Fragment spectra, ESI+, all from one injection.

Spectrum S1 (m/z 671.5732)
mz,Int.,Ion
81.071,1,C6H9+
91.931,7,
93.071,1,C7H9+
95.086,1,C7H11+
105.070,1,C8H9+
109.102,2,C8H13+
119.087,1,C9H11+
123.117,1,C9H15+
130.019,1,
133.103,1,C10H13+
135.117,1,C10H15+
147.118,1,C11H15+
161.133,2,C12H17+
172.862,1,
175.148,1,
282.859,1,
301.868,1,
303.230,14,C18H32NaO2+
399.364,1,
671.574,100,precursor
Likely the lipid CE 18:2 (C45H76O2, [M+Na]+). Retention 17.0 min.

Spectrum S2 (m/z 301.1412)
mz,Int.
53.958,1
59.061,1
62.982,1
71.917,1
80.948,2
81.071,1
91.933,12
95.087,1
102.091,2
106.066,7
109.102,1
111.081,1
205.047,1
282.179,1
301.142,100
Tentative composition C16H22NaO4+. This scan alone may not settle the call. Retention 17.1 min.

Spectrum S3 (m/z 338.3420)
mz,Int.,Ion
55.055,6,C4H7+
57.071,14,C4H9+
59.061,86,
60.082,42,C3H10N+
69.071,31,C5H9+
71.086,10,C5H11+
81.071,11,C6H9+
83.086,37,C6H11+
91.929,8,
91.934,13,
93.071,7,C7H9+
94.967,5,
95.086,10,C7H11+
96.062,6,
97.102,37,C7H13+
103.076,8,
111.117,10,C8H15+
114.092,7,C6H12NO+
142.965,6,
144.977,7,
146.829,5,
146.977,5,
149.024,11,
149.133,8,C11H17+
216.124,6,
218.825,6,
227.126,6,
303.306,9,C22H39+ loss of H2O + NH3
321.315,9,C22H41O+ loss of NH3
338.342,100,precursor
C22H44NO+; most likely C22H43NO as [M+H]+. No structure assigned. Retention 17.1 min.

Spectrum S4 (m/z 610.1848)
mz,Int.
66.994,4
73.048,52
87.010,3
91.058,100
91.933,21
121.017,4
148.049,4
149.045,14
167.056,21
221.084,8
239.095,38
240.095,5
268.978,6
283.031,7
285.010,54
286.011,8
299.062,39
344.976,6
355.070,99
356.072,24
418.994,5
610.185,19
Reads as siloxane background ion. Retention 17.1 min.

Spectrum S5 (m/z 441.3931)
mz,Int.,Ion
57.071,28,C4H9+
59.061,100,
71.086,35,C5H11+
83.050,7,C5H7O+
85.102,20,C6H13+
87.045,6,C4H7O2+
88.113,22,
91.931,16,
101.060,32,C5H9O2+
111.045,35,C6H7O2+
129.055,28,C6H9O3+
147.066,24,C6H11O4+
234.775,4,
311.260,4,C19H35O3+
326.055,4,
C27H53O4+; most likely C27H52O4 as [M+H]+. No structure assigned. Class: Fatty Acyls. Retention 17.1 min.
Structure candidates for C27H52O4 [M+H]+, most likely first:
  CCCCCCCCCCCCCOC(=O)CCCCC(=O)OCCCCCCCC (in silico) 0.14
  something else 0.86

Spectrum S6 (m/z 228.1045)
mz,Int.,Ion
55.055,2,C4H7+
57.071,1,
67.055,9,C5H7+
69.071,3,C5H9+
79.055,1,
81.071,13,C6H9+
83.086,9,C6H11+
88.076,1,C4H10NO+
90.978,2,
91.055,2,C7H7+
91.931,13,
93.058,2,
95.086,29,C7H11+
97.102,7,C7H13+
100.990,1,
106.066,21,C7H8N+
109.102,15,C8H13+
119.086,2,C9H11+
123.118,2,C9H15+
133.102,2,C10H13+ loss of CH5NO2S
137.097,2,C9H13O+ loss of C2H5NOS
141.000,2,C6H5O2S+ loss of C5H13N
147.117,2,C11H15+ loss of H3NO2S
149.024,36,
150.027,6,
168.048,5,C8H10NOS+ loss of C3H8O
172.044,2,C7H10NO2S+ loss of C4H8
175.149,11,
184.100,13,
185.051,2,
186.058,33,C8H12NO2S+ loss of C3H6
193.159,7,
210.185,9,
211.170,1,
211.189,2,
228.105,100,precursor
Tentative composition C11H18NO2S+. This spectrum alone may not be enough to confirm it. Retention 17.2 min.

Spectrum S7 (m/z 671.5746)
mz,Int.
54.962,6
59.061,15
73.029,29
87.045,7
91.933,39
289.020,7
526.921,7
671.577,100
Ion formula C45H76NaO2+; adduct and structure open. This scan alone may not settle the call. Retention 17.2 min.

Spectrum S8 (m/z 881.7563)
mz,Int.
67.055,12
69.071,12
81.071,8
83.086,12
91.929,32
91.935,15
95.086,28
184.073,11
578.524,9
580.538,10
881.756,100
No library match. No confident formula. Small ions: 95.086 C7H11+, 83.086 C6H11+, 81.071 C6H9+, 69.071 C5H9+, 67.055 C5H7+. Retention 17.2 min.

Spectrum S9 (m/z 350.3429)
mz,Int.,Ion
56.032,3,
59.061,20,
62.983,7,
69.071,16,C5H9+
80.949,5,
86.097,25,C5H12N+
91.931,16,
112.076,23,C6H10NO+
274.748,4,
297.132,4,
350.342,100,precursor
C23H44NO+; most likely C23H43NO as [M+H]+. No structure assigned. Class: Piperidines. Retention 17.2 min.

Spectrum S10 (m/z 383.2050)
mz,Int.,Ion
57.071,2,C4H9+ (piece *CCCC)
59.050,4,C3H7O+
59.061,12,
80.949,2,
81.071,23,C6H9+
83.086,3,C6H11+
87.045,2,C4H7O2+
88.113,7,
91.933,2,
95.086,7,C7H11+
102.129,2,
103.076,17,C5H11O2+ (piece *C(=O)OCCCC)
107.050,2,C7H7O+
107.086,2,C8H11+
109.102,3,C8H13+
121.101,2,C9H13+
135.117,3,C10H15+
157.102,2,C12H13+
179.807,2,
231.780,2,
267.121,2,C12H20NaO5+
327.141,7,C14H24NaO7+ loss of C4H8
383.204,100,precursor
Likely Tributyl citrate, CCCCOC(=O)CC(O)(CC(=O)OCCCC)C(=O)OCCCC (C18H32O7, [M+Na]+). Retention 17.2 min.
Structure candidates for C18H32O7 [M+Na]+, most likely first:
  Tributyl citrate, CCCCOC(=O)CC(O)(CC(=O)OCCCC)C(=O)OCCCC 0.79
  something else 0.21

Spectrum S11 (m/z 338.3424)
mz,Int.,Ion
55.055,7,C4H7+
57.071,23,C4H9+
59.061,73,
60.082,25,C3H10N+
69.071,26,C5H9+
71.086,17,C5H11+
81.071,24,C6H9+
81.988,4,
83.086,36,C6H11+
85.102,5,C6H13+
91.931,22,
93.071,6,C7H9+
95.086,20,C7H11+
97.066,4,C6H9O+
97.102,29,C7H13+
100.076,8,C5H10NO+
103.076,6,
109.102,13,C8H13+
111.117,6,C8H15+
114.092,7,C6H12NO+
121.102,9,C9H13+
123.117,5,C9H15+
125.097,5,C8H13O+
128.108,4,C7H14NO+
135.117,17,C10H15+
149.023,5,
150.105,3,
303.305,6,C22H39+ loss of H2O + NH3
321.317,19,C22H41O+ loss of NH3
338.342,100,precursor
C22H44NO+; most likely C22H43NO as [M+H]+. No structure assigned. Retention 17.3 min.

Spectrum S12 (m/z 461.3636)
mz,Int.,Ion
57.071,64,C4H9+
59.061,46,
71.086,89,C5H11+
73.048,3,
80.949,4,
85.102,100,C6H13+
88.113,4,
91.929,21,
99.118,6,C7H15+
102.128,81,
119.086,5,C9H11+
149.023,84,C8H5O3+
207.036,4,
265.187,4,
362.968,3,
C29H49O4+; most likely C29H48O4 as [M+H]+. No structure assigned. Retention 17.3 min.

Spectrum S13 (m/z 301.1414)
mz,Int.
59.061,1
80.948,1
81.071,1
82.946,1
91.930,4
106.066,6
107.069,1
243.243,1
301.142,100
Tentative composition C16H22NaO4+. This scan alone may not settle the call. Retention 17.4 min.

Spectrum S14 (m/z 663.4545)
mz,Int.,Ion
52.042,5,
57.071,15,C4H9+
59.061,12,
62.983,5,
73.029,8,
91.932,25,
327.079,51,C18H16O4P+
383.141,53,C22H24O4P+
439.204,70,C26H32O4P+
495.266,100,C30H40O4P+
496.268,14,
551.329,38,C34H48O4P+
607.391,38,C38H56O4P+ loss of C4H8
633.941,7,
663.451,48,precursor
Likely Tris(2,4-di-tert-butylphenyl)phosphate, CC(C)(C)c1ccc(OP(=O)(Oc2ccc(C(C)(C)C)cc2C(C)(C)C)Oc2ccc(C(C)(C)C)cc2C(C)(C)C)c(C(C)(C)C)c1 or a close isomer (C42H63O4P, [M+H]+). Class: Organic phosphoric acids and derivatives. Retention 17.4 min.
Structure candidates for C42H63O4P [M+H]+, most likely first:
  Tris(2,4-di-tert-butylphenyl)phosphate, CC(C)(C)c1ccc(OP(=O)(Oc2ccc(C(C)(C)C)cc2C(C)(C)C)Oc2ccc(C(C)(C)C)cc2C(C)(C)C)c(C(C)(C)C)c1 0.30
  tris(3,5-ditert-butylphenyl) phosphate, CC(C)(C)c1cc(OP(=O)(Oc2cc(C(C)(C)C)cc(C(C)(C)C)c2)Oc2cc(C(C)(C)C)cc(C(C)(C)C)c2)cc(C(C)(C)C)c1 0.05
  tris[2-(2,4,4-trimethylpentan-2-yl)phenyl] phosphate, CC(C)(C)CC(C)(C)c1ccccc1OP(=O)(Oc1ccccc1C(C)(C)CC(C)(C)C)Oc1ccccc1C(C)(C)CC(C)(C)C 0.05
  something else 0.60

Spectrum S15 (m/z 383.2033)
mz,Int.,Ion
57.071,2,C4H9+
59.050,3,C3H7O+
59.061,11,
68.884,2,
80.949,2,
81.071,25,C6H9+
83.086,2,C6H11+
88.113,4,
91.931,17,
93.071,3,C7H9+
95.086,8,C7H11+
97.102,2,C7H13+
103.076,17,C5H11O2+
105.071,2,C8H9+
107.050,2,C7H7O+
109.102,7,C8H13+
119.098,2,
135.118,3,C10H15+
147.117,2,C11H15+
149.133,2,C11H17+
157.101,3,C12H13+
175.147,2,
267.120,3,C12H20NaO5+
327.141,4,C14H24NaO7+ loss of C4H8
383.205,100,precursor
Tentative composition C18H32NaO7+. This scan alone may not settle the call. Retention 17.4 min.
Structure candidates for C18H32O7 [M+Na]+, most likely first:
  Tributyl citrate, CCCCOC(=O)CC(O)(CC(=O)OCCCC)C(=O)OCCCC 0.29
  tris(2-methylpropyl) 2-hydroxypropane-1,2,3-tricarboxylate, CC(C)COC(=O)CC(O)(CC(=O)OCC(C)C)C(=O)OCC(C)C 0.03
  something else 0.68

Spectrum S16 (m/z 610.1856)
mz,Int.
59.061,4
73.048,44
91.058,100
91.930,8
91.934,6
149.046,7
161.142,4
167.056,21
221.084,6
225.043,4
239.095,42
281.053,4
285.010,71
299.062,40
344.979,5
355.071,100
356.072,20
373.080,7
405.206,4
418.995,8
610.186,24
Reads as siloxane background ion. Retention 17.5 min.

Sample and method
Sample origin: Homo sapiens
MS platform: Q-Exactive
Preparation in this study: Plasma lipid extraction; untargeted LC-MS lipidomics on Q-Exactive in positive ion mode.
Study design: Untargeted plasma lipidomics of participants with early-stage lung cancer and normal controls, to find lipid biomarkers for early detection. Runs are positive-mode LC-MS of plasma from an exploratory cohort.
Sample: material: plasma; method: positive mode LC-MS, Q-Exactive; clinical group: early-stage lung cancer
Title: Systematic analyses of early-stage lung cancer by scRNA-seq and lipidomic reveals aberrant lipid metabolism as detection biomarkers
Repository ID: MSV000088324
